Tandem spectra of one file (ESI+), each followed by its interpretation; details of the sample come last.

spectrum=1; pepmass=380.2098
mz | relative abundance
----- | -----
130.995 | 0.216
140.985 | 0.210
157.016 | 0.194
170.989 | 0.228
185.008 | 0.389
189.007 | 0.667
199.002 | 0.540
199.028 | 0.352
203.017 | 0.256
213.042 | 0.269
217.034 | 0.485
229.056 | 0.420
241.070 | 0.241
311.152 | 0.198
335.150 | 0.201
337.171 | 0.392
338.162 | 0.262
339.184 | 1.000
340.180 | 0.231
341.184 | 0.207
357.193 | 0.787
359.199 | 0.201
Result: Precursor loses C3H6 to 338.162, C2H7N to 335.150. Formula: undetermined. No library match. Eluted at 9.8 min.

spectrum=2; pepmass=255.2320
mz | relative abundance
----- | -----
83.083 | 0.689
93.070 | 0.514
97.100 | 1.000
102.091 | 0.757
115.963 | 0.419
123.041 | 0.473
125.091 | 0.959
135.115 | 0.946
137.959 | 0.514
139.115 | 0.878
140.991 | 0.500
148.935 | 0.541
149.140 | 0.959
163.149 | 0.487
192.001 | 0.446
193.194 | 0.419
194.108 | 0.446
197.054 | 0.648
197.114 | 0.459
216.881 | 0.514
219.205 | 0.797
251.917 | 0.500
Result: Tentative composition C16H31O2+. Some main peaks are unassigned, so the spectrum may be mixed. Eluted at 6.6 min.

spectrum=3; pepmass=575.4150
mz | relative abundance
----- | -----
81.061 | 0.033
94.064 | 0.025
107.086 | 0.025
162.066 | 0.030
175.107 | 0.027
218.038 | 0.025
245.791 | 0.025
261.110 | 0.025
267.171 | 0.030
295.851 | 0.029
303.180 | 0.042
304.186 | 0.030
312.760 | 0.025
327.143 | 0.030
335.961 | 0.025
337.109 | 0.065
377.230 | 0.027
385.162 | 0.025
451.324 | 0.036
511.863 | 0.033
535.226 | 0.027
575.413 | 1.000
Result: Tentative composition C29H60NaO9+. This ion alone may not settle the call. Eluted at 6.5 min.

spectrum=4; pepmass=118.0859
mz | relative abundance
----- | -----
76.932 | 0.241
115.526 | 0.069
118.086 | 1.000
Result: Tentative composition C5H12NO2+. This scan alone may not settle the call. Eluted at 9.2 min.

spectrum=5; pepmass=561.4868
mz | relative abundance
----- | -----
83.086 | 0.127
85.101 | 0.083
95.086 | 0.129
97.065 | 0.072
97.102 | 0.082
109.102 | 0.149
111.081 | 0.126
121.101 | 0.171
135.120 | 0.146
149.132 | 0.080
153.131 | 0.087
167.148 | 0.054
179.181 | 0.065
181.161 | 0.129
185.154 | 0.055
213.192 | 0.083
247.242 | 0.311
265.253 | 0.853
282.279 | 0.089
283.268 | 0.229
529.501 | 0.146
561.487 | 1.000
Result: Tentative composition C36H65O4+. This scan alone may not settle the call. Eluted at 9.7 min.
Assigned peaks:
m/z 83.086 C6H11+
m/z 85.101 C6H13+
m/z 95.086 C7H11+
m/z 97.065 C6H9O+
m/z 97.102 C7H13+
m/z 109.102 C8H13+
m/z 111.081 C7H11O+
m/z 121.101 C9H13+
m/z 149.132 C11H17+
m/z 185.154 C11H21O2+
m/z 247.242 C18H31+
m/z 265.253 C18H33O+
m/z 561.487 C36H65O4+ precursor

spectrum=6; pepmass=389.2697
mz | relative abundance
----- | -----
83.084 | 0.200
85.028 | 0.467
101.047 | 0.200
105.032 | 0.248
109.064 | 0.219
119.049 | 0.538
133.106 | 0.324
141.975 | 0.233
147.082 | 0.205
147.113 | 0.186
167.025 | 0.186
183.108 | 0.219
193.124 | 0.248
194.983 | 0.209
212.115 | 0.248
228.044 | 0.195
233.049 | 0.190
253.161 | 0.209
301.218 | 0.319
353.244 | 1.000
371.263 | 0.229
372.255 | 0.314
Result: Tentative composition C24H37O4+. Some main peaks are unassigned, so the spectrum may be mixed. Eluted at 4.5 min.

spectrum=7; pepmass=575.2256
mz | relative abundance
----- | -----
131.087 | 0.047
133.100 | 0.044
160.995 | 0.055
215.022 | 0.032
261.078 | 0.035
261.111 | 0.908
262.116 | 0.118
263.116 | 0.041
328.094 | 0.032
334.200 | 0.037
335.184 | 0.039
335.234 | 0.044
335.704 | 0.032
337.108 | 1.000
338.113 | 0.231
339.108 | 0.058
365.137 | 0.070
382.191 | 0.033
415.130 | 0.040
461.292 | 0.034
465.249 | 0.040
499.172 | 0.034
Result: Tentative composition C31H36NaO9+. Eluted at 3.6 min.
Assigned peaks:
m/z 261.111 C13H18NaO4+
m/z 337.108 C20H17O5+
m/z 339.108 C16H19O8+

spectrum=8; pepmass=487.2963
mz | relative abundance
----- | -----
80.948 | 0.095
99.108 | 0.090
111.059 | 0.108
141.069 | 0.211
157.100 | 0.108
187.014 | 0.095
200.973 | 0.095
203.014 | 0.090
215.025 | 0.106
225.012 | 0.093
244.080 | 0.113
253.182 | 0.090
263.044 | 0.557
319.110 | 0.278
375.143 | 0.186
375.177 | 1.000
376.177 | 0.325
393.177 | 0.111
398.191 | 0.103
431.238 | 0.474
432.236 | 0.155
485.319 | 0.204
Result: Tentative composition C29H44O4P+. This scan alone may not settle the call. Eluted at 6.7 min.

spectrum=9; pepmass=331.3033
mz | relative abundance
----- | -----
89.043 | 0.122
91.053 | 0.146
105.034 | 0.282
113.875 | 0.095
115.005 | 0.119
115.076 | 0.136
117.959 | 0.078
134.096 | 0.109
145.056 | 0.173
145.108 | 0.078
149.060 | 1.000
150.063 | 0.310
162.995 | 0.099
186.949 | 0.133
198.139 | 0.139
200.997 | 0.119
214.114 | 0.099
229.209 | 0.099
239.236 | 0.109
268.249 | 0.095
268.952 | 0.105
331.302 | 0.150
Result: Low-mass fragments fit 115.076 C6H11O2+. Formula: undetermined. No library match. Eluted at 6.6 min.

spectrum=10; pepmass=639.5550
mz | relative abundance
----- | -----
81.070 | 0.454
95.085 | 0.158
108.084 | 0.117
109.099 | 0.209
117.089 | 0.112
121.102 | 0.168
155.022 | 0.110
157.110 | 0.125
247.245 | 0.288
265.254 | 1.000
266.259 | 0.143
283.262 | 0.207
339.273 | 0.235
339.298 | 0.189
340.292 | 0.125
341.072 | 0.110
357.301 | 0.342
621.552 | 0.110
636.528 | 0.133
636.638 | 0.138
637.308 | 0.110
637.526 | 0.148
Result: Tentative composition C39H75O6+. Eluted at 9.1 min.

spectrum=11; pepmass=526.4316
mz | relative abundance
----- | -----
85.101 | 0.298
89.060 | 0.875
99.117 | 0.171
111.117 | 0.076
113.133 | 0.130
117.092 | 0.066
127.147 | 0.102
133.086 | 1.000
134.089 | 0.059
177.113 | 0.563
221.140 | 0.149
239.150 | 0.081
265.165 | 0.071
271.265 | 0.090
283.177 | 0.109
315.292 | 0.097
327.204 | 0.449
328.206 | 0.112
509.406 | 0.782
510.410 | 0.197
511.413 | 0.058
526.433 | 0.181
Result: Ion C27H60NO8+, likely [M+NH4]+ of C27H56O8; structure open. Class: Organooxygen compounds. Eluted at 6.0 min.
Assigned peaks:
m/z 85.101 C6H13+
m/z 99.117 C7H15+
m/z 111.117 C8H15+
m/z 113.133 C8H17+
m/z 117.092 C6H13O2+
m/z 127.147 C9H19+
m/z 239.150 C10H23O6+
m/z 265.165 C12H25O6+
m/z 283.177 C12H27O7+
m/z 509.406 C27H57O8+
m/z 526.433 C27H60NO8+ precursor
Possible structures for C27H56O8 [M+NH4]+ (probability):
CCCCCCCCCCCCCOCCOCCOCCOCCOCCOCCOCCO (23%)
CC(C)CCCCCCCCCCOCCOCCOCCOCCOCCOCCOCCO (16%)
not listed (61%)

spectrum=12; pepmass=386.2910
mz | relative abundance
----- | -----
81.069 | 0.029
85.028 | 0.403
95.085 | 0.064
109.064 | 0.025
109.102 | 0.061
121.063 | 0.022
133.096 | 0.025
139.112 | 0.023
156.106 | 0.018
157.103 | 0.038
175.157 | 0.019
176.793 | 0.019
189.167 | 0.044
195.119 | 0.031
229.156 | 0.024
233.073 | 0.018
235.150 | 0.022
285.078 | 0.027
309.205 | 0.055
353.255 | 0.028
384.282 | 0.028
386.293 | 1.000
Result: Tentative composition C21H40NO5+. Class: Fatty Acyls. Eluted at 3.5 min.
Assigned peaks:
m/z 85.028 C4H5O2+
m/z 95.085 C7H11+
m/z 109.064 C7H9O+
m/z 109.102 C8H13+
m/z 139.112 C9H15O+
m/z 309.205 C18H29O4+
m/z 386.293 C21H40NO5+ precursor

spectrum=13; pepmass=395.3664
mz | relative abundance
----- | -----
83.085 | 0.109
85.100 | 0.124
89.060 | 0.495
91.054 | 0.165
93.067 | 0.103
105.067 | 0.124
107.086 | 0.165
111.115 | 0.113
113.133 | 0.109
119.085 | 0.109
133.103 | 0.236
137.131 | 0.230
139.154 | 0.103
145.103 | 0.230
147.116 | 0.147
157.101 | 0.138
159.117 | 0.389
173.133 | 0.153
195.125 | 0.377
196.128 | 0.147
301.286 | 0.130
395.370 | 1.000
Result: Tentative composition C29H47+. This scan alone may not settle the call. Eluted at 6.5 min.

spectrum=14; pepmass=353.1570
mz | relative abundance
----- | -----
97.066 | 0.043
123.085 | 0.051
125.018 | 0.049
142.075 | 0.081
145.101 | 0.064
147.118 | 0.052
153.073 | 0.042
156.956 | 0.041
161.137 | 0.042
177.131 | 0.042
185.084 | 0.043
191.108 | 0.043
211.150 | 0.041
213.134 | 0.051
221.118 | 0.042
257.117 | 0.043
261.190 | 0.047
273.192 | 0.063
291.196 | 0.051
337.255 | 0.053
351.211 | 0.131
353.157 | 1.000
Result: Low-mass fragments fit 145.101 C11H13+, 97.066 C6H9O+. Formula: undetermined. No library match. Eluted at 3.9 min.

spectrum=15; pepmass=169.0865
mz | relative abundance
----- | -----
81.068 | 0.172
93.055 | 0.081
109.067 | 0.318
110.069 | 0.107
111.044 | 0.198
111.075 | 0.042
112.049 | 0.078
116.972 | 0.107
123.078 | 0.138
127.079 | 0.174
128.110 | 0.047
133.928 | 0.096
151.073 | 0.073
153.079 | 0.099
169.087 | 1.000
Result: Ion formula C9H13O3+; adduct and structure open. This scan alone may not settle the call. Eluted at 9.2 min.

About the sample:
Organism: Homo sapiens
Acquired on: maXis
Study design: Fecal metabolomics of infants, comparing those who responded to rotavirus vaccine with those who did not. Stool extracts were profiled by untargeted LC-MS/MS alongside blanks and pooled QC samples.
Sample: extract: 90% ethanol; cesarean delivery: No; treatment: antibiotic use: <6 months; material: stool; clinical group: rotavirus vaccine responder
Study: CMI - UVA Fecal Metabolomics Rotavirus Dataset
